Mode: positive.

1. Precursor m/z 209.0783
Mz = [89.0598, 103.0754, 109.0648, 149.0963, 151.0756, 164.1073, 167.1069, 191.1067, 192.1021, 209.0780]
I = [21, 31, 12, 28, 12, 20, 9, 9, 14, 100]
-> Ion formula probably C9H14NaO4+. Retention 176 s.
Peak assignments: m/z 89.0598 C4H9O2+; m/z 103.0754 C5H11O2+; m/z 109.0648 C7H9O+; m/z 151.0756 C9H11O2+; m/z 209.0780 C9H14NaO4+ precursor

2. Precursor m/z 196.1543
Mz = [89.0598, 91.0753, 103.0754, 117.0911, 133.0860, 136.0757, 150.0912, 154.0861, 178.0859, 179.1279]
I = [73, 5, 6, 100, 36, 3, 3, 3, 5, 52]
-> [M+NH4]+ of C8H18O4, probably 2-[2-(2-Ethoxyethoxy)ethoxy]ethanol, CCOCCOCCOCCO. Class: Organooxygen compounds. Retention 178 s.
Peak assignments: m/z 89.0598 C4H9O2+; m/z 91.0753 C4H11O2+; m/z 103.0754 C5H11O2+; m/z 117.0911 C6H13O2+; m/z 133.0860 C6H13O3+; m/z 179.1279 C8H19O4+
Chance of each structure for C8H18O4 [M+NH4]+: 2-[2-(2-Ethoxyethoxy)ethoxy]ethanol, CCOCCOCCOCCO, p=0.73; not listed, p=0.27

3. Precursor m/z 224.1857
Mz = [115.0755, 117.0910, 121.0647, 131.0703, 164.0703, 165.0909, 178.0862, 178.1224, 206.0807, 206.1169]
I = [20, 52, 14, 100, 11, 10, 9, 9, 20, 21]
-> Ion formula probably C10H26NO4+. This scan alone may not settle the call. Retention 185 s.

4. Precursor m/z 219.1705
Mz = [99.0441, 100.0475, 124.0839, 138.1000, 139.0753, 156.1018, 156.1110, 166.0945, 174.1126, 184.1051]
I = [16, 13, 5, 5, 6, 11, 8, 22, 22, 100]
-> Likely formula C10H19NO3 ([M+NH4]+, ion C10H23N2O3+). Some main peaks are unassigned, so the spectrum may be mixed. Retention 191 s.

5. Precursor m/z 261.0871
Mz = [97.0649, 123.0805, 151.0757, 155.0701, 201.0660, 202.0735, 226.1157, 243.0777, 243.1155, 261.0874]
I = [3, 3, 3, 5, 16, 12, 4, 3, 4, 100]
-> Ion formula probably C13H13N2O4+. This spectrum alone may not be enough to confirm it. Retention 231 s.
Peak assignments: m/z 97.0649 C6H9O+; m/z 151.0757 C9H11O2+; m/z 201.0660 C11H9N2O2+; m/z 202.0735 C11H10N2O2+•; m/z 261.0874 C13H13N2O4+ precursor
Chance of each structure for C13H12N2O4 [M+H]+: COc1cc(C=CC(=O)Nc2cnoc2)ccc1O (in silico), p=0.06; COc1cc(C=CC(=O)Nc2ccon2)ccc1O (in silico), p=0.05; not listed, p=0.89

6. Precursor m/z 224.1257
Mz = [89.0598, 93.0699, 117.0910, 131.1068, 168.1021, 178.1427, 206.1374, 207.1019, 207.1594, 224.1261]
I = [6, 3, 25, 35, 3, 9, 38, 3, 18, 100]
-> Ion formula probably C10H19NNaO3+. Another ion of the same compound would help confirm this. Retention 303 s.

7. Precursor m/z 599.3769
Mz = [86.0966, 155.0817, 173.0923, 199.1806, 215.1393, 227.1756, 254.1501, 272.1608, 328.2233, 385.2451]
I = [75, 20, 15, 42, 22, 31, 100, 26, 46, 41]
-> Likely formula C28H50N6O8 ([M+H]+, ion C28H51N6O8+). Retention 311 s.
Peak assignments: m/z 86.0966 C5H12N+; m/z 155.0817 C7H11N2O2+; m/z 173.0923 C7H13N2O3+; m/z 199.1806 C11H23N2O+; m/z 215.1393 C10H19N2O3+; m/z 227.1756 C12H23N2O2+; m/z 254.1501 C12H20N3O3+; m/z 272.1608 C12H22N3O4+; m/z 328.2233 C16H30N3O4+; m/z 385.2451 C18H33N4O5+

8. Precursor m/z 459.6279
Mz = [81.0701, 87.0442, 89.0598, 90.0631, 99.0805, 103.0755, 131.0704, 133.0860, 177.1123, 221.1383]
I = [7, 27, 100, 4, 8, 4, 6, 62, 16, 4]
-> Fragments with one fitting formula: 133.0860 C6H13O3+, 131.0704 C6H11O3+, 99.0805 C6H11O+, 89.0598 C4H9O2+, 87.0442 C4H7O2+, 81.0701 C6H9+. Retention 369 s.

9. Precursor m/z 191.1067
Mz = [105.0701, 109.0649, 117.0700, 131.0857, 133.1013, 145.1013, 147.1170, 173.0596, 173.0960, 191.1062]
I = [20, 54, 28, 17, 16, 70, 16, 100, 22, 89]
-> Ion formula C12H15O2+; adduct and structure open. Retention 370 s.
Peak assignments: m/z 105.0701 C8H9+; m/z 109.0649 C7H9O+; m/z 117.0700 C9H9+; m/z 131.0857 C10H11+; m/z 133.1013 C10H13+; m/z 145.1013 C11H13+; m/z 147.1170 C11H15+; m/z 173.0960 C12H13O+; m/z 191.1062 C12H15O2+ precursor

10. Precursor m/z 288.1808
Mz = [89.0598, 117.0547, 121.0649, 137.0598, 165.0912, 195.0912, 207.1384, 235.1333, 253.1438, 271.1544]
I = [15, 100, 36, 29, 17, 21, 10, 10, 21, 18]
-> Likely formula C14H22O5 ([M+NH4]+, ion C14H26NO5+). Retention 377 s.
Peak assignments: m/z 89.0598 C4H9O2+; m/z 117.0547 C5H9O3+; m/z 121.0649 C8H9O+; m/z 137.0598 C8H9O2+; m/z 207.1384 C13H19O2+; m/z 235.1333 C14H19O3+; m/z 253.1438 C14H21O4+; m/z 271.1544 C14H23O5+

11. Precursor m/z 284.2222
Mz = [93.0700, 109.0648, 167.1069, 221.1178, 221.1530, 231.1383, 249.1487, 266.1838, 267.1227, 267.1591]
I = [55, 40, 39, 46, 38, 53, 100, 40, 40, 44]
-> Ion formula probably C16H30NO3+. Retention 383 s.
Peak assignments: m/z 93.0700 C7H9+; m/z 109.0648 C7H9O+; m/z 167.1069 C10H15O2+; m/z 221.1530 C14H21O2+

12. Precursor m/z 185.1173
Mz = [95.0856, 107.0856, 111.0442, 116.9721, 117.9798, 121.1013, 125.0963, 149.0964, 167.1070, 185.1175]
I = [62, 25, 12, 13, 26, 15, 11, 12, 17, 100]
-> Likely formula C10H16O3 ([M+H]+, ion C10H17O3+). Retention 414 s.
Peak assignments: m/z 95.0856 C7H11+; m/z 107.0856 C8H11+; m/z 111.0442 C6H7O2+; m/z 121.1013 C9H13+; m/z 125.0963 C8H13O+; m/z 149.0964 C10H13O+; m/z 167.1070 C10H15O2+; m/z 185.1175 C10H17O3+ precursor

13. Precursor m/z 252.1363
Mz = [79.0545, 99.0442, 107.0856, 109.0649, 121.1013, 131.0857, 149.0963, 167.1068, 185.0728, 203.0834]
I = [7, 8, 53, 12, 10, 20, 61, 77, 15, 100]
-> Ion formula probably C11H23ClNO3+. Retention 415 s.
Peak assignments: m/z 79.0545 C6H7+; m/z 99.0442 C5H7O2+; m/z 107.0856 C8H11+; m/z 109.0649 C7H9O+; m/z 121.1013 C9H13+; m/z 131.0857 C10H11+; m/z 185.0728 C10H14ClO+; m/z 203.0834 C10H16ClO2+

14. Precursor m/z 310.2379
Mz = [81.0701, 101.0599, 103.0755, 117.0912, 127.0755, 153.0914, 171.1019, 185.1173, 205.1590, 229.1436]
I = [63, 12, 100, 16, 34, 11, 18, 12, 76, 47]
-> Likely formula C18H28O3 ([M+NH4]+, ion C18H32NO3+). Retention 445 s.
Peak assignments: m/z 81.0701 C6H9+; m/z 101.0599 C5H9O2+; m/z 103.0755 C5H11O2+; m/z 117.0912 C6H13O2+; m/z 127.0755 C7H11O2+; m/z 153.0914 C9H13O2+; m/z 171.1019 C9H15O3+; m/z 185.1173 C10H17O3+; m/z 205.1590 C14H21O+

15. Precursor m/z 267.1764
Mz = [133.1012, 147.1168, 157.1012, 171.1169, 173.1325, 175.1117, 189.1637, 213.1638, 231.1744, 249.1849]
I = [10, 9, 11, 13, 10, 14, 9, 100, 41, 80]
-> Fragments with one fitting formula: 173.1325 C13H17+, 171.1169 C13H15+, 157.1012 C12H13+, 147.1168 C11H15+, 133.1012 C10H13+. Retention 448 s.

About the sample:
Source given for the study: environmental samples
MS platform: Q Exactive
Preparation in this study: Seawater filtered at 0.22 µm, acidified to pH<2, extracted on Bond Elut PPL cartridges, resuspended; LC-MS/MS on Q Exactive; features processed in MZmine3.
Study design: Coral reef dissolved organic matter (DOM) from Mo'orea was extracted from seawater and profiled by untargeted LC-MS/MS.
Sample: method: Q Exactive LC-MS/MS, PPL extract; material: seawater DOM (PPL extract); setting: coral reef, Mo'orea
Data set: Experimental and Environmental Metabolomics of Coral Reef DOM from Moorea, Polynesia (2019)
